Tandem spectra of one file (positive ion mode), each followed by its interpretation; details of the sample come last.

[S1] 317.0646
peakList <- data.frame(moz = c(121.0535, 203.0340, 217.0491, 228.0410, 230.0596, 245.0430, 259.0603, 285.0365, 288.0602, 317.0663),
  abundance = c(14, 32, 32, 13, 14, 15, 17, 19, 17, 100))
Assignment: The ion is C16H13O7+. RT = 477 s

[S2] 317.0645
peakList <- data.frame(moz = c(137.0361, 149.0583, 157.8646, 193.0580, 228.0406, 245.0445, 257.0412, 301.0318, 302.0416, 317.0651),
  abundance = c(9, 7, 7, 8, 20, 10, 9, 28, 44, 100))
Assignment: The ion is C16H13O7+. RT = 623 s

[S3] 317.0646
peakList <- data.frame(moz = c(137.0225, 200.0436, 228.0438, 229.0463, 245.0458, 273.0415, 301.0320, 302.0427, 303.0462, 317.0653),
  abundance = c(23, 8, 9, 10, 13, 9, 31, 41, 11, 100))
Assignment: The ion is C16H13O7+. This scan alone may not settle the call. RT = 624 s

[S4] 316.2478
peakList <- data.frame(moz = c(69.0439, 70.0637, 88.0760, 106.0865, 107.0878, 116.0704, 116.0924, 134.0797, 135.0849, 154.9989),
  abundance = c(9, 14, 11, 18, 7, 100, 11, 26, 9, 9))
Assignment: Tentative composition C17H34NO4+. This scan alone may not settle the call. RT = 1131 s.
Annotated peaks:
- 116.0704 C5H10NO2+
- 106.0865 C4H12NO2+
- 88.0760 C4H10NO+

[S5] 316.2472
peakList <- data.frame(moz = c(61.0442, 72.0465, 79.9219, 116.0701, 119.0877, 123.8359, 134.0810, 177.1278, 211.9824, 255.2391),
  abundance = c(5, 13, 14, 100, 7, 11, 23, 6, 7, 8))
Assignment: Tentative composition C17H34NO4+. RT = 1131 s.
Annotated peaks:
- 134.0810 C5H12NO3+
- 116.0701 C5H10NO2+

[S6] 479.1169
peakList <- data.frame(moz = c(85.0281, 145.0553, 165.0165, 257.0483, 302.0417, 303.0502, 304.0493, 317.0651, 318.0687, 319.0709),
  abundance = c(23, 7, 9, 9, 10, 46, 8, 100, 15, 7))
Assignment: Tentative composition C22H23O12+. Class: Flavonoids. This scan alone may not settle the call. RT = 475 s.
Annotated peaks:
- 317.0651 C16H13O7+
- 303.0502 C15H11O7+
- 85.0281 C4H5O2+

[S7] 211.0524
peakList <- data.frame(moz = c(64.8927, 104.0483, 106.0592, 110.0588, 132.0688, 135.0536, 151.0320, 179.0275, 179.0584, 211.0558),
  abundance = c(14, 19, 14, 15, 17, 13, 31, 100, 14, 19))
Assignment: Likely formula C9H10N2O2S ([M+H]+, ion C9H11N2O2S+). RT = 524 s.
Annotated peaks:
- 179.0275 C8H7N2OS+ (loss of CH4O)
- 151.0320 C7H7N2S+ (loss of C2H4O2)
- 132.0688 C8H8N2+•
- 104.0483 C7H6N+

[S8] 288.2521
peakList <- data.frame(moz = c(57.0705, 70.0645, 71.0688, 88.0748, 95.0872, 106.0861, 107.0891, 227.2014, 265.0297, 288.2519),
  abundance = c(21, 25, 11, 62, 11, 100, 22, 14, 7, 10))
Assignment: Tentatively Lauryl diethanolamide, CCCCCCCCCCCC(=O)N(CCO)CCO or a related isomer (C16H33NO3, [M+H]+). This scan alone may not settle the call. RT = 977 s.
Annotated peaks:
- 288.2519 C16H34NO3+ (precursor)
- 106.0861 C4H12NO2+
- 88.0748 C4H10NO+
- 70.0645 C4H8N+
- 57.0705 C4H9+
Ranked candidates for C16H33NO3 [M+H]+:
- Lauryl diethanolamide, CCCCCCCCCCCC(=O)N(CCO)CCO (0.53)
- something else (0.47)

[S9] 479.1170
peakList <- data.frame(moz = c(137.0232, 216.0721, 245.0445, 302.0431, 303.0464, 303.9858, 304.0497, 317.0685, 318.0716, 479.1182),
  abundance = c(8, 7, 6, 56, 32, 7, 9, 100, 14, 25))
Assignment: The ion is C22H23O12+. This scan alone may not settle the call. RT = 506 s

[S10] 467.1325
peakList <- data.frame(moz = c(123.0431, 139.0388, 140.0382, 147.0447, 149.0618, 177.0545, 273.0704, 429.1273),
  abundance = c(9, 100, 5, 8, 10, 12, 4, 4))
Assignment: Likely COc1cc(C=CC(=O)OC2Cc3c(O)cc(O)cc3OC2c2ccc(O)c(O)c2)ccc1O (C25H22O9, [M+H]+). RT = 587 s.
Annotated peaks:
- 177.0545 C10H9O3+ feruloyl acylium
- 147.0447 C9H7O2+ coumaroyl acylium
- 139.0388 C7H7O3+
- 123.0431 C7H7O2+ (*c1ccc(O)c(OC)c1)
Ranked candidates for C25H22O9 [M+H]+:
- COc1cc(C=CC(=O)OC2Cc3c(O)cc(O)cc3OC2c2ccc(O)c(O)c2)ccc1O (0.74)
- something else (0.26)

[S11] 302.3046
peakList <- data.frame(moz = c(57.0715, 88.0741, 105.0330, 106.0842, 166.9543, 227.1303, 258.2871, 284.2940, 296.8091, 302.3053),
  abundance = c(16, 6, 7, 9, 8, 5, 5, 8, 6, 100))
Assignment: The ion is C18H40NO2+. RT = 846 s

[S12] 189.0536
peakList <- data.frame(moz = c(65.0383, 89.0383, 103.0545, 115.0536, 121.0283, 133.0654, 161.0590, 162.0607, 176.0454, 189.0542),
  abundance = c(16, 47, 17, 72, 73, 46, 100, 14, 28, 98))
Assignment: Likely Plumbagin, CC1=CC(=O)c2c(O)cccc2C1=O or a close isomer (C11H8O3, [M+H]+). Class: Naphthalenes. RT = 545 s.
Annotated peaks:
- 189.0542 C11H9O3+ (precursor)
- 161.0590 C10H9O2+ (loss of CO)
- 133.0654 C9H9O+ (loss of C2O2)
- 121.0283 C7H5O2+ (loss of C4H4O)
- 115.0536 C9H7+ (loss of C2H2O3)
- 103.0545 C8H7+ (loss of C3H2O3)
- 89.0383 C7H5+
- 65.0383 C5H5+
Ranked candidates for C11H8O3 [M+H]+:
- Plumbagin, CC1=CC(=O)c2c(O)cccc2C1=O (0.29)
- Isoplumbagin, CC1=CC(=O)c2cccc(O)c2C1=O (0.07)
- something else (0.64)

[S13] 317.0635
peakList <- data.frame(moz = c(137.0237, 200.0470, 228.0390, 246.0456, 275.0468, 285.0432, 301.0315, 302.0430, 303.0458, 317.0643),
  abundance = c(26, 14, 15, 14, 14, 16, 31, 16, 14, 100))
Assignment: The ion is C16H13O7+. RT = 622 s

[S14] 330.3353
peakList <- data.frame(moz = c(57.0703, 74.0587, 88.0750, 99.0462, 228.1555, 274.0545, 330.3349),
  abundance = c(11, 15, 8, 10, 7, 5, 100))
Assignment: Tentative composition C20H44NO2+. RT = 952 s

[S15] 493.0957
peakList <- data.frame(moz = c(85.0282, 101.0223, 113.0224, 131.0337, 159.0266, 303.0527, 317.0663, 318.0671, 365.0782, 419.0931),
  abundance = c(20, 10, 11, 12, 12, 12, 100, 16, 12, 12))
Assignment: The ion is C22H21O13+. RT = 484 s

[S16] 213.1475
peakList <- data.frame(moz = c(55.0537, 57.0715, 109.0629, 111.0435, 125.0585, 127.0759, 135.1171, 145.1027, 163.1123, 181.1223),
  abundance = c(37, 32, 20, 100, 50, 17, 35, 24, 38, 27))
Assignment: Likely formula C12H20O3 ([M+H]+, ion C12H21O3+). This scan alone may not settle the call. RT = 1003 s.
Annotated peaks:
- 181.1223 C11H17O2+ (loss of CH4O)
- 163.1123 C11H15O+ (loss of CH6O2)
- 135.1171 C10H15+ (loss of C2H6O3)
- 127.0759 C7H11O2+ (loss of C5H10O)
- 125.0585 C7H9O2+ (loss of C5H12O)
- 111.0435 C6H7O2+
- 55.0537 C4H7+

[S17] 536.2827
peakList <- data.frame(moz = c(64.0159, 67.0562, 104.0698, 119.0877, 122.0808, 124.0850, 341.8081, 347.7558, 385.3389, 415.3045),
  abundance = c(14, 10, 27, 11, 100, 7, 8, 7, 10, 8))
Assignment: Fragments with one fitting formula: 122.0808 C4H12NO3+, 104.0698 C4H10NO2+. RT = 972 s

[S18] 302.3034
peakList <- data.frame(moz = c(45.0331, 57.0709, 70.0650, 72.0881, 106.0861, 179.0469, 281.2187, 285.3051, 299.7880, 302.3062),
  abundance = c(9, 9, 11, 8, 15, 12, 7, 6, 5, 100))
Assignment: The ion is C18H40NO2+. RT = 847 s

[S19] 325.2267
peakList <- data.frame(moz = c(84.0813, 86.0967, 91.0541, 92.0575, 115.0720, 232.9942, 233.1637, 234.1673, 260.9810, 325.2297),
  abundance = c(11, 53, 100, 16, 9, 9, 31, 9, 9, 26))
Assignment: The ion is C21H29N2O+. This scan alone may not settle the call. RT = 548 s.
Annotated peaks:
- 325.2297 C21H29N2O+ (precursor)
- 233.1637 C14H21N2O+ (loss of C7H8)
- 91.0541 C7H7+
- 86.0967 C5H12N+
- 84.0813 C5H10N+

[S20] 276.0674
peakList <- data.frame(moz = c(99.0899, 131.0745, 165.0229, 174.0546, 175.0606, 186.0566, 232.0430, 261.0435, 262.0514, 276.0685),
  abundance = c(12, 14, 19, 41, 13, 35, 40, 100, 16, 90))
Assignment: Tentative composition C14H14NO3S+. RT = 887 s

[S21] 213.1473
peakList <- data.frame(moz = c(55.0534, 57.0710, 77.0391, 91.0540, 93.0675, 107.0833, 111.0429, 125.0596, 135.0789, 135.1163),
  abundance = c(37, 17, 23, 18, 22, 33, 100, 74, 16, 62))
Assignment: The ion is C12H21O3+. This scan alone may not settle the call. RT = 1001 s.
Annotated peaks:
- 135.1163 C10H15+ (loss of C2H6O3)
- 125.0596 C7H9O2+ (loss of C5H12O)
- 111.0429 C6H7O2+
- 91.0540 C7H7+
- 77.0391 C6H5+
- 55.0534 C4H7+

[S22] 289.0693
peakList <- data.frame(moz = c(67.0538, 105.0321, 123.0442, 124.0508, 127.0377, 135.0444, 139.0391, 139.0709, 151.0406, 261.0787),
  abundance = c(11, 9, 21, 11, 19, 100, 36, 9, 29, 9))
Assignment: Likely formula C15H12O6 ([M+H]+, ion C15H13O6+). This scan alone may not settle the call. RT = 483 s.
Annotated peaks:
- 139.0391 C7H7O3+
- 135.0444 C8H7O2+
- 127.0377 C6H7O3+
- 124.0508 C7H8O2+•
- 123.0442 C7H7O2+
- 67.0538 C5H7+
Ranked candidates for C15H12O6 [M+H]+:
- O=C1c2ccc(O)cc2OCC1c1cc(O)c(O)c(O)c1 (0.19)
- O=C1c2ccc(O)c(O)c2OC1Cc1ccc(O)cc1O (0.05)
- Oc1ccc2c(c1)OC1c3c(O)cc(O)cc3OC2C1O (0.04)
- O=C1c2cc(O)cc(O)c2OCC1c1ccc(O)c(O)c1 (0.03)
- something else (0.69)

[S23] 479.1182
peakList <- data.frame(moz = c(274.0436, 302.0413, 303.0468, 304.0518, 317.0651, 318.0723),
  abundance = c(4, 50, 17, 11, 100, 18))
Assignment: The ion is C22H23O12+. This scan alone may not settle the call. RT = 506 s.
Annotated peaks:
- 318.0723 C16H14O7+•
- 317.0651 C16H13O7+
- 302.0413 C15H10O7+•

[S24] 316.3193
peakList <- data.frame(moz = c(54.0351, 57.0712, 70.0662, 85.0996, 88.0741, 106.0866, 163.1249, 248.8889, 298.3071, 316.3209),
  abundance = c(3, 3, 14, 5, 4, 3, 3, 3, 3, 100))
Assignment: Likely formula C19H41NO2 ([M+H]+, ion C19H42NO2+). RT = 899 s

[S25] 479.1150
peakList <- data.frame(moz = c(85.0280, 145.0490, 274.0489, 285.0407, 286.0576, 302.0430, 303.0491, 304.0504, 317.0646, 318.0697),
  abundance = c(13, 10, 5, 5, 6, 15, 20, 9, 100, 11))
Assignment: The ion is C22H23O12+. Class: Flavonoids. This scan alone may not settle the call. RT = 475 s.
Annotated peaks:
- 317.0646 C16H13O7+
- 303.0491 C15H11O7+
- 145.0490 C6H9O4+
- 85.0280 C4H5O2+

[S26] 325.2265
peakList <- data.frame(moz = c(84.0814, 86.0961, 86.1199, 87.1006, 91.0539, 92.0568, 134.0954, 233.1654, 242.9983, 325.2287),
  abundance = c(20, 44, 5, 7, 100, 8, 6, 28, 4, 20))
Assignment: The ion is C21H29N2O+. This scan alone may not settle the call. RT = 549 s.
Annotated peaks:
- 325.2287 C21H29N2O+ (precursor)
- 134.0954 C9H12N+
- 91.0539 C7H7+
- 86.0961 C5H12N+
- 84.0814 C5H10N+

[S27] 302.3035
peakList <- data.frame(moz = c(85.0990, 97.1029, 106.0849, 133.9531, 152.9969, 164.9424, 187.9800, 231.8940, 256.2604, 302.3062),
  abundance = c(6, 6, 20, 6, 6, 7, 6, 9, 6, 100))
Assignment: Tentative composition C18H40NO2+. This scan alone may not settle the call. RT = 847 s

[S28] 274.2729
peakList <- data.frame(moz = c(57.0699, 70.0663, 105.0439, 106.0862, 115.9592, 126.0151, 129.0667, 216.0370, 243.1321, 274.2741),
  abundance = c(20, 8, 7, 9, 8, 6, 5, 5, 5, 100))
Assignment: Tentatively Lauryldiethanolamine, CCCCCCCCCCCCN(CCO)CCO or a related isomer (C16H35NO2, [M+H]+). RT = 729 s

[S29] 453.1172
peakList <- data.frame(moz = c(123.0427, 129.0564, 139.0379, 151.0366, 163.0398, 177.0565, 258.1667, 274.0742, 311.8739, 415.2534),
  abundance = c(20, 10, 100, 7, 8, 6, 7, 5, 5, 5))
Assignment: Tentative composition C24H21O9+. This scan alone may not settle the call. RT = 520 s.
Annotated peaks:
- 139.0379 C7H7O3+
Ranked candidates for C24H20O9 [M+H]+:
- CC(=O)Oc1ccccc1C(=O)OC1Cc2c(O)cc(O)cc2OC1c1ccc(O)c(O)c1 (0.17)
- Epigallocatechin 3-O-p-coumarate, O=C(C=Cc1ccc(O)cc1)OC1Cc2c(O)cc(O)cc2OC1c1cc(O)c(O)c(O)c1 (0.10)
- O=C(C=Cc1ccccc1O)OC1Cc2c(O)cc(O)cc2OC1c1cc(O)c(O)c(O)c1 (0.03)
- Cc1c(O)cc(C=CC(=O)O)c2cc(C3Oc4cc(O)cc(O)c4CC3O)cc(=O)c(O)c12 (0.03)
- something else (0.67)

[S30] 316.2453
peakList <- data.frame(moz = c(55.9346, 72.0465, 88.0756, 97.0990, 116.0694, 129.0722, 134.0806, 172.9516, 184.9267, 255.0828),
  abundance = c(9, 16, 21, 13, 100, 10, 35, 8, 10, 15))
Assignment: Tentative composition C17H34NO4+. This scan alone may not settle the call. RT = 1130 s.
Annotated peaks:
- 134.0806 C5H12NO3+
- 116.0694 C5H10NO2+
- 88.0756 C4H10NO+

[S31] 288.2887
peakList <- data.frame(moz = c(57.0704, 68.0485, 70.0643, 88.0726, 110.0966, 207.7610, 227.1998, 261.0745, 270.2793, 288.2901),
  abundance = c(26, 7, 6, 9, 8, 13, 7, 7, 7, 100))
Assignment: Likely formula C17H37NO2 ([M+H]+, ion C17H38NO2+). RT = 788 s

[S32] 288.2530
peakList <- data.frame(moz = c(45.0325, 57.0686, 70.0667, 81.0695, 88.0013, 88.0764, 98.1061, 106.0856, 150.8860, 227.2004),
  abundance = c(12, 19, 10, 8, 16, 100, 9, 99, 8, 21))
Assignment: Tentatively Lauryl diethanolamide, CCCCCCCCCCCC(=O)N(CCO)CCO or a related isomer (C16H33NO3, [M+H]+). This scan alone may not settle the call. RT = 975 s.
Annotated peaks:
- 227.2004 C14H27O2+ (loss of C2H7NO)
- 106.0856 C4H12NO2+
- 88.0764 C4H10NO+
- 81.0695 C6H9+
- 45.0325 C2H5O+
Ranked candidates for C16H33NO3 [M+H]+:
- Lauryl diethanolamide, CCCCCCCCCCCC(=O)N(CCO)CCO (0.53)
- something else (0.47)

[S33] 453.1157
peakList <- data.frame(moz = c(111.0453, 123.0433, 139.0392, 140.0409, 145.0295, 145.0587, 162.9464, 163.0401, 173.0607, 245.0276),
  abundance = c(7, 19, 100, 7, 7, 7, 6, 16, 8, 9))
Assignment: Tentative composition C24H21O9+. This scan alone may not settle the call. RT = 521 s.
Annotated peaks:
- 245.0276 C9H9O8+
- 139.0392 C7H7O3+
- 123.0433 C7H7O2+
Ranked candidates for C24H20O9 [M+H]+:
- Epigallocatechin 3-O-p-coumarate, O=C(C=Cc1ccc(O)cc1)OC1Cc2c(O)cc(O)cc2OC1c1cc(O)c(O)c(O)c1 (0.07)
- CC(=O)Oc1ccccc1C(=O)OC1Cc2c(O)cc(O)cc2OC1c1ccc(O)c(O)c1 (0.05)
- something else (0.88)

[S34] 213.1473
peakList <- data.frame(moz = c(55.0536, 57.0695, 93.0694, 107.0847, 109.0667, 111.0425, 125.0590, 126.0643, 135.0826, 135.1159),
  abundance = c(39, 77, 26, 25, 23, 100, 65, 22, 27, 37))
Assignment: Likely formula C12H20O3 ([M+H]+, ion C12H21O3+). RT = 1001 s.
Annotated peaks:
- 135.1159 C10H15+ (loss of C2H6O3)
- 125.0590 C7H9O2+ (loss of C5H12O)
- 107.0847 C8H11+
- 93.0694 C7H9+
- 57.0695 C4H9+
- 55.0536 C4H7+

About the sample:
Sample origin: Nepenthes x ventrata
Acquired on: Bruker Daltonics maXis series
Preparation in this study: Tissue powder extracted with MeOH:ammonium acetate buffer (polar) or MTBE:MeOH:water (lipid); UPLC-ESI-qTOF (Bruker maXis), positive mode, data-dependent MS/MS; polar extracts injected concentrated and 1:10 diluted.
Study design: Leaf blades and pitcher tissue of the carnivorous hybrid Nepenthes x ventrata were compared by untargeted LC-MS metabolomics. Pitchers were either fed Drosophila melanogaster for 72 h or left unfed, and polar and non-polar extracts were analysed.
Extract: polar (methanol buffer)
Time: 72 h
Treatment: fed Drosophila melanogaster
Method: concentrated injection, positive mode
Material: pitcher tissue
Study: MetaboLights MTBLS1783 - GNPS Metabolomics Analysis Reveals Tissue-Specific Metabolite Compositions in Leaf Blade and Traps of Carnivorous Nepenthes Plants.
